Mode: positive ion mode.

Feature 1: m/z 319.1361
{"x": [261.129,262.130,275.046,319.135], "i": [34,4,4,100], "assignment": ["C10H22NaO6+","","","precursor"]}
Annotation: Tentative composition C12H24NaO8+. RT 184 s.

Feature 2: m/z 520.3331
{"x": [89.061,131.070,133.085,134.088,177.112,221.135,222.141,265.165,327.197,459.270,503.308,504.309], "i": [5,6,100,13,68,18,6,7,7,6,11,9], "assignment": ["C4H9O2+ (piece *CCOCCO)","C6H11O3+","","","","","","C12H25O6+ (piece *CCOCCOCCOCCOCCOCCO)","C14H31O8+ (piece *OCCOCCOCCOCCOCCOCCOCCO)","","C22H47O12+",""]}
Annotation: [M+NH4]+ of C22H46O12, probably undecaethylene glycol, OCCOCCOCCOCCOCCOCCOCCOCCOCCOCCOCCO. RT 227 s.
Possible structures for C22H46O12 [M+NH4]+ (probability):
undecaethylene glycol, OCCOCCOCCOCCOCCOCCOCCOCCOCCOCCOCCO 84%
not listed 16%

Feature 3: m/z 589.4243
{"x": [283.262,284.265,589.425], "i": [28,11,100], "assignment": ["C18H35O2+","","precursor"]}
Annotation: Tentatively CCCCCCCCCCCCCCOCCOCCOCCOCCOCCOCCOCCOCCO or a related isomer (C30H62O9, [M+Na]+). This scan alone may not settle the call. RT 575 s.
Possible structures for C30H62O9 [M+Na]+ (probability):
CCCCCCCCCCCCCCOCCOCCOCCOCCOCCOCCOCCOCCO 58%
not listed 42%

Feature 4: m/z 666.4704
{"x": [133.086,144.078,166.093,175.094,177.112,188.104,210.113,311.294,312.297,333.188], "i": [7,7,5,3,6,6,3,100,30,4], "assignment": ["","","","","","","","C20H39O2+","",""]}
Annotation: Tentative composition C32H69NNaO11+. Another ion of the same compound would help confirm this. RT 617 s.

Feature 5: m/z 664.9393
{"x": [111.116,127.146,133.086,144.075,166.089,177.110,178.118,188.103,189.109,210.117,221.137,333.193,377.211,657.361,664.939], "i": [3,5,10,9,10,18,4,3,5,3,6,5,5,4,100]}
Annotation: Fragments with one fitting formula: 144.075 C5H10N3O2+, 111.116 C8H15+. No confident formula. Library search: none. RT 646 s.

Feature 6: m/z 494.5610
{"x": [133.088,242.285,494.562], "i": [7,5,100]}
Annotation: The ion is C34H72N+. This scan alone may not settle the call. RT 731 s.

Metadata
Species named by the depositors: Homo sapiens
Mass spectrometer: maXis
Run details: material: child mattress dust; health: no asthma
Title: Mattress Dust
Accession: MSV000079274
